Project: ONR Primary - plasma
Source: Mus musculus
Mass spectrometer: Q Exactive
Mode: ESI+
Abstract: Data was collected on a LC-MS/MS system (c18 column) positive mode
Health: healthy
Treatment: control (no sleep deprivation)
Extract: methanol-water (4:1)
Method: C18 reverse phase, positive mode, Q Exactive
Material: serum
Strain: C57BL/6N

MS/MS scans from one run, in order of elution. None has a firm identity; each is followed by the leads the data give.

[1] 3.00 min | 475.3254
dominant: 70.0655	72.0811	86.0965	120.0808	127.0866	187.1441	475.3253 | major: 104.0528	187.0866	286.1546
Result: C24H44N4NaO4+; most likely C24H44N4O4 as [M+Na]+. No structure assigned. Another ion of the same compound would help confirm this.
Peaks: 70.0655 C4H8N+ | 72.0811 C4H10N+ | 86.0965 C5H12N+ | 120.0808 C8H10N+ | 127.0866 C6H11N2O+ | 187.0866 C11H11N2O+ | 187.1441 C9H19N2O2+ | 286.1546 C16H23NaO3+• | 475.3253 C24H44N4NaO4+ (precursor)

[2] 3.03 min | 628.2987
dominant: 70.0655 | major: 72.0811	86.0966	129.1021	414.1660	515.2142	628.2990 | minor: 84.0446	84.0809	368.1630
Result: C26H47N5NaO9S+; most likely C26H47N5O9S as [M+Na]+. No structure assigned. Another ion of the same compound would help confirm this.
Peaks: 70.0655 C4H8N+ | 72.0811 C4H10N+ | 84.0446 C4H6NO+ | 84.0809 C5H10N+ | 86.0966 C5H12N+ | 129.1021 C6H13N2O+ | 515.2142 C20H36N4NaO8S+ (C6H11NO lost) | 628.2990 C26H47N5NaO9S+ (precursor)

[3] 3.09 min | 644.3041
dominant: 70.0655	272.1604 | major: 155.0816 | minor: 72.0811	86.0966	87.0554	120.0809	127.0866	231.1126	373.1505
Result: Small ions: 155.0816 C7H11N2O2+, 127.0866 C6H11N2O+, 120.0809 C8H10N+, 87.0554 C3H7N2O+, 86.0966 C5H12N+, 72.0811 C4H10N+, 70.0655 C4H8N+. Often a marker: 70.0655 (proline immonium); isomers are possible.

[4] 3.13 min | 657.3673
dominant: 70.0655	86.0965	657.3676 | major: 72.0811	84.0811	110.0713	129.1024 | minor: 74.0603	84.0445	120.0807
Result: Small ions: 129.1024 C6H13N2O+, 120.0807 C8H10N+, 110.0713 C5H8N3+, 86.0965 C5H12N+, 84.0811 C5H10N+, 84.0445 C4H6NO+, 74.0603 C3H8NO+, 72.0811 C4H10N+, 70.0655 C4H8N+. Often a marker: 120.0807 (phenylalanine immonium), 110.0713 (histidine immonium), 86.0965 (leucine or isoleucine immonium); isomers are possible.

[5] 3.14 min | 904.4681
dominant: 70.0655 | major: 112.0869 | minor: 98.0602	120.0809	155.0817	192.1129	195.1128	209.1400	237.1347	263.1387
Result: [M+H]+ of C44H61N11O10; a weak lead is [des-Arg(9)]-bradykinin, N=C(N)NCCCC(N)C(=O)N1CCCC1C(=O)N1CCCC1C(=O)NCC(=O)NC(Cc1ccccc1)C(=O)NC(CO)C(=O)N1CCCC1C(=O)NC(Cc1ccccc1)C(=O)O or something close to it.
Peaks: 70.0655 C4H8N+ | 98.0602 C5H8NO+ | 112.0869 C5H10N3+ | 120.0809 C8H10N+ | 155.0817 C7H11N2O2+ | 192.1129 C10H14N3O+ | 195.1128 C10H15N2O2+ | 209.1400 C10H17N4O+ | 237.1347 C11H17N4O2+ | 263.1387 C14H19N2O3+
Structure candidates for C44H61N11O10 [M+H]+, most likely first: 70% [des-Arg(9)]-bradykinin, N=C(N)NCCCC(N)C(=O)N1CCCC1C(=O)N1CCCC1C(=O)NCC(=O)NC(Cc1ccccc1)C(=O)NC(CO)C(=O)N1CCCC1C(=O)NC(Cc1ccccc1)C(=O)O | 30% something else

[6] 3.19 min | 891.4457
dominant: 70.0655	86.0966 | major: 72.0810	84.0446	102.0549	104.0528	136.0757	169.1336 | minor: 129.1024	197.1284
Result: Small ions: 169.1336 C9H17N2O+, 136.0757 C8H10NO+, 129.1024 C6H13N2O+, 102.0549 C4H8NO2+, 86.0966 C5H12N+, 84.0446 C4H6NO+, 72.0810 C4H10N+, 70.0655 C4H8N+. Often a marker: 136.0757 (tyrosine immonium), 86.0966 (leucine or isoleucine immonium), 84.0446 (glutamate or glutamine fragment); isomers are possible.

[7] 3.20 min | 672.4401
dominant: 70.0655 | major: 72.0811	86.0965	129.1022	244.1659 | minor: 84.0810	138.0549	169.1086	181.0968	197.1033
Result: Small ions: 169.1086 C7H13N4O+, 138.0549 C7H8NO2+, 129.1022 C6H13N2O+, 86.0965 C5H12N+, 84.0810 C5H10N+, 72.0811 C4H10N+, 70.0655 C4H8N+. Often a marker: 86.0965 (leucine or isoleucine immonium), 84.0810 (lysine or pipecolate immonium), 70.0655 (proline immonium); isomers are possible.

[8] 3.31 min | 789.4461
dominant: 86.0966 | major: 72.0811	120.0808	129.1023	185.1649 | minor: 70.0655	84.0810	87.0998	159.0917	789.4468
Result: Small ions: 159.0917 C10H11N2+, 129.1023 C6H13N2O+, 120.0808 C8H10N+, 86.0966 C5H12N+, 84.0810 C5H10N+, 72.0811 C4H10N+, 70.0655 C4H8N+. Often a marker: 159.0917 (tryptophan immonium), 120.0808 (phenylalanine immonium), 86.0966 (leucine or isoleucine immonium); isomers are possible.

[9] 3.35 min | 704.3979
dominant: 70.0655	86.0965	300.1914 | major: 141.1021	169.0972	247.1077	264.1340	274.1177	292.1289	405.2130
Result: Tentative composition C34H54N7O9+. This spectrum alone may not be enough to confirm it.
Peaks: 70.0655 C4H8N+ | 86.0965 C5H12N+ | 141.1021 C7H13N2O+ | 169.0972 C8H13N2O2+ | 247.1077 C13H15N2O3+ | 264.1340 C13H18N3O3+ | 274.1177 C14H16N3O3+ | 292.1289 C14H18N3O4+ | 300.1914 C14H26N3O4+
Structure candidates for C34H53N7O9 [M+H]+, most likely first: 25% CC(C)CC(N)C(=O)N1CCCC1C(=O)NC(Cc1ccccc1)C(=O)NC(CO)C(=O)NC(CCC(N)=O)C(=O)NC(CC(C)C)C(=O)O | 75% something else

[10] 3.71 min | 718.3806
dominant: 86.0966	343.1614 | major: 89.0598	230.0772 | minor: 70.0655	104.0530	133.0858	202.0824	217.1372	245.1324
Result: Small ions: 133.0858 C6H13O3+, 89.0598 C4H9O2+, 86.0966 C5H12N+, 70.0655 C4H8N+. Often a marker: 133.0858 (polyethylene glycol unit), 89.0598 (polyethylene glycol unit), 70.0655 (proline immonium); isomers are possible.

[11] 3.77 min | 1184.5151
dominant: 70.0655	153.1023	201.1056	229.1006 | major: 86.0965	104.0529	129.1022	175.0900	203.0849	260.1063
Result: Small ions: 153.1023 C8H13N2O+, 129.1022 C6H13N2O+, 86.0965 C5H12N+, 70.0655 C4H8N+. Often a marker: 86.0965 (leucine or isoleucine immonium), 70.0655 (proline immonium); isomers are possible.

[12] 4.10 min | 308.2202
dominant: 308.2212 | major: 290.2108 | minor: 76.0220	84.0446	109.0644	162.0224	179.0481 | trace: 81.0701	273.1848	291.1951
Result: Precursor loses H2O to 290.2108. Small ions: 84.0446 C4H6NO+, 81.0701 C6H9+. Often a marker: 84.0446 (glutamate or glutamine fragment); isomers are possible.

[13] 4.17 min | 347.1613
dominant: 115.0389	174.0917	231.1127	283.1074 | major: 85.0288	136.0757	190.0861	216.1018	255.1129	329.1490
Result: C18H23N2O5+; most likely C18H22N2O5 as [M+H]+. No structure assigned.
Peaks: 85.0288 C4H5O2+ | 115.0389 C5H7O3+ | 136.0757 C8H10NO+ | 174.0917 C11H12NO+ (C7H11NO4 lost) | 190.0861 C11H12NO2+ (C7H11NO3 lost) | 216.1018 C13H14NO2+ (C5H9NO3 lost) | 231.1127 C13H15N2O2+ (C5H8O3 lost) | 255.1129 C15H15N2O2+ (C3H8O3 lost) | 283.1074 C16H15N2O3+ (C2H8O2 lost) | 329.1490 C18H21N2O4+ (H2O lost)

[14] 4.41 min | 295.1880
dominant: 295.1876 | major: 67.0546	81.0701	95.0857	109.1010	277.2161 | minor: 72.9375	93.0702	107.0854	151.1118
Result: Tentative composition C15H28NaO4+. Another ion of the same compound would help confirm this.
Peaks: 67.0546 C5H7+ | 81.0701 C6H9+ | 93.0702 C7H9+ | 95.0857 C7H11+ | 107.0854 C8H11+ (C7H17NaO4 lost) | 109.1010 C8H13+ (C7H15NaO4 lost) | 151.1118 C10H15O+ (C5H13NaO3 lost) | 295.1876 C15H28NaO4+ (precursor)

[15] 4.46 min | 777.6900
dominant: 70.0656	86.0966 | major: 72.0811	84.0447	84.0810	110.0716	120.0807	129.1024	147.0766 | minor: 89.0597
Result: Small ions: 147.0766 C5H11N2O3+, 129.1024 C6H13N2O+, 120.0807 C8H10N+, 110.0716 C5H8N3+, 89.0597 C4H9O2+, 86.0966 C5H12N+, 84.0810 C5H10N+, 84.0447 C4H6NO+, 72.0811 C4H10N+, 70.0656 C4H8N+. Often a marker: 120.0807 (phenylalanine immonium), 110.0716 (histidine immonium), 89.0597 (polyethylene glycol unit); isomers are possible.

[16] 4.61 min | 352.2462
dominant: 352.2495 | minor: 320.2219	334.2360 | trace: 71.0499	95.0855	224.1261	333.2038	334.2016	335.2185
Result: Precursor loses H2O to 334.2360. Small ions: 95.0855 C7H11+.

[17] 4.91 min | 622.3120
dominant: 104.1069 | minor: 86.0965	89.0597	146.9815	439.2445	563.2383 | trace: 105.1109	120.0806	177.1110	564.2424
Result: Tentatively the lipid PC 22:5;O (C30H50NO9P, [M+Na]+).
Peaks: 86.0965 C5H12N+ | 89.0597 C4H9O2+ | 104.1069 C5H14NO+ | 146.9815 C2H5NaO4P+ | 563.2383 C27H41NaO9P+ (C3H9N lost)

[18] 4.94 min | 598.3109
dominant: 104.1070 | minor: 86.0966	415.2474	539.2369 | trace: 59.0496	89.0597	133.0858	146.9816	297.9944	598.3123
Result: Tentative composition C28H50NNaO9P+.
Peaks: 86.0966 C5H12N+ | 89.0597 C4H9O2+ | 104.1070 C5H14NO+ | 146.9816 C2H5NaO4P+ | 415.2474 C25H35O5+ (C3H15NNaO4P lost) | 539.2369 C25H41NaO9P+ (C3H9N lost) | 598.3123 C28H50NNaO9P+ (precursor)

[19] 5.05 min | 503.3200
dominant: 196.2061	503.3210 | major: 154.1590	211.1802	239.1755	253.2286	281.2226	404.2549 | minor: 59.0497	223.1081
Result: Small ions: 154.1590 C10H20N+, 59.0497 C3H7O+.

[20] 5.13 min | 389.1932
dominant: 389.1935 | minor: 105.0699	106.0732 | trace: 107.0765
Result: Tentative composition C20H30NaO6+. This scan alone may not settle the call.
Peaks: 105.0699 C8H9+ | 389.1935 C20H30NaO6+ (precursor)

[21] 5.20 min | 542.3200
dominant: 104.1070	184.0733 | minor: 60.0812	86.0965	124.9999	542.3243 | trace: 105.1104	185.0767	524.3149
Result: Small ions: 104.1070 C5H14NO+, 86.0965 C5H12N+, 60.0812 C3H10N+. Often a marker: 104.1070 (choline); isomers are possible.

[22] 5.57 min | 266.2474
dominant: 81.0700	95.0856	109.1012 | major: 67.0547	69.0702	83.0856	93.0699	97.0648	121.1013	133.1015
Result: Tentatively the lipid FA 17:1;O amide (C17H33NO2, [M+H-H2O]+).
Peaks: 67.0547 C5H7+ (C12H25NO lost) | 69.0702 C5H9+ (C12H23NO lost) | 81.0700 C6H9+ (C11H23NO lost) | 83.0856 C6H11+ (C11H21NO lost) | 93.0699 C7H9+ (C10H23NO lost) | 95.0856 C7H11+ (C10H21NO lost) | 97.0648 C6H9O+ (C11H23N lost) | 109.1012 C8H13+ (C9H19NO lost) | 121.1013 C9H13+ (C8H19NO lost) | 133.1015 C10H13+ (C7H19NO lost)

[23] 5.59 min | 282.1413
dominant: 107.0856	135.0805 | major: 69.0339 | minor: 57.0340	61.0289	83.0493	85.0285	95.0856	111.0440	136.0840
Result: Tentative composition C15H21O5+. What was isolated is the M+1 isotope of that ion.

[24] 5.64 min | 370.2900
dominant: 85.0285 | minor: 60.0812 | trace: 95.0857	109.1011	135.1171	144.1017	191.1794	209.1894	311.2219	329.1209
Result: Small ions: 85.0285 C4H5O2+, 60.0812 C3H10N+. Often a marker: 85.0285 (the acylcarnitine marker); isomers are possible.

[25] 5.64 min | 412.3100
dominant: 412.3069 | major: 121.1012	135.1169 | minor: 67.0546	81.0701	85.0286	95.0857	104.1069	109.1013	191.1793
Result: Small ions: 135.1169 C10H15+, 121.1012 C9H13+, 109.1013 C8H13+, 104.1069 C5H14NO+, 95.0857 C7H11+, 85.0286 C4H5O2+, 81.0701 C6H9+, 67.0546 C5H7+. Often a marker: 104.1069 (choline); isomers are possible.

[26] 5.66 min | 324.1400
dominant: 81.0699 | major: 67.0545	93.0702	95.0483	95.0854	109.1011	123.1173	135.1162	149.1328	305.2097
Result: C14H23NNaO6+; most likely C14H23NO6 as [M+Na]+. No structure assigned. This scan alone may not settle the call.
Peaks: 67.0545 C5H7+ | 81.0699 C6H9+ | 93.0702 C7H9+ | 95.0483 C6H7O+ | 95.0854 C7H11+ | 109.1011 C8H13+ | 123.1173 C9H15+ | 135.1162 C10H15+ (C4H8NNaO6 lost) | 149.1328 C11H17+ (C3H6NNaO6 lost)

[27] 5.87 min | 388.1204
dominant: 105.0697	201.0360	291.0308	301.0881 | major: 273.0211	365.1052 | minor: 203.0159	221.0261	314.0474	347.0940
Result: Small ions: 105.0697 C8H9+.

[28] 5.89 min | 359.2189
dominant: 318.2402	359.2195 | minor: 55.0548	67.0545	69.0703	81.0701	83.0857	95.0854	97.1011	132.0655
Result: Tentative composition C20H32NaO4+.

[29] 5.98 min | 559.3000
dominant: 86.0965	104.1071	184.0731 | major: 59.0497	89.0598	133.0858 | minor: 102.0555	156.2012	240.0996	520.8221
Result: Small ions: 133.0858 C6H13O3+, 104.1071 C5H14NO+, 102.0555 C4H8NO2+, 89.0598 C4H9O2+, 86.0965 C5H12N+, 59.0497 C3H7O+. Often a marker: 133.0858 (polyethylene glycol unit), 104.1071 (choline), 89.0598 (polyethylene glycol unit); isomers are possible. Tentative formulas, best first: C30H43N2O8+ (75% of fragment height).

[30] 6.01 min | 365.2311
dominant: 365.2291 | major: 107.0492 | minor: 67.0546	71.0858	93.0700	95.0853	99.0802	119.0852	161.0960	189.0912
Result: Tentative formulas, best first: C21H33O5+ (100% of fragment height). Under C21H33O5+: assigned ions: 189.0912 C12H13O2+, 161.0960 C11H13O+, 119.0852 C9H11+, 107.0492 C7H7O+, 99.0802 C6H11O+, 95.0853 C7H11+, 93.0700 C7H9+, 71.0858 C5H11+, 67.0546 C5H7+. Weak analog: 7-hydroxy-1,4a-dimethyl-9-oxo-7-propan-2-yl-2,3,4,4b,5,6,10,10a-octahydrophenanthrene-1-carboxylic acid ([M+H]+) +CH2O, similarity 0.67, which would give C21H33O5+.

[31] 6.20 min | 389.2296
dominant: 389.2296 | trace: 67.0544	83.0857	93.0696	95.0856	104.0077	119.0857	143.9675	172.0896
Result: Tentative composition C21H34NaO5+.
Peaks: 67.0544 C5H7+ | 83.0857 C6H11+ | 93.0696 C7H9+ | 95.0856 C7H11+ | 119.0857 C9H11+ | 389.2296 C21H34NaO5+ (precursor)

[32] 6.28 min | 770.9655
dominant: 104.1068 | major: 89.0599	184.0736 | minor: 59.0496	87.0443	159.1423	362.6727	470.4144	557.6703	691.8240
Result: Small ions: 104.1068 C5H14NO+, 89.0599 C4H9O2+, 87.0443 C4H7O2+, 59.0496 C3H7O+. Often a marker: 104.1068 (choline), 89.0599 (polyethylene glycol unit); isomers are possible.

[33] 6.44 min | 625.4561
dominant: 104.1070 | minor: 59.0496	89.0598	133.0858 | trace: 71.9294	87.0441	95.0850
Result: Small ions: 133.0858 C6H13O3+, 104.1070 C5H14NO+, 89.0598 C4H9O2+, 59.0496 C3H7O+. Often a marker: 104.1070 (choline); isomers are possible. Tentative formulas, best first: C38H61N2O5+ (93% of fragment height).

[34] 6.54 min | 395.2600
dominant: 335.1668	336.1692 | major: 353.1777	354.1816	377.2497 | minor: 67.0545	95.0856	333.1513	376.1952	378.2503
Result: Precursor loses H2O to 377.2497. Small ions: 95.0856 C7H11+, 67.0545 C5H7+.
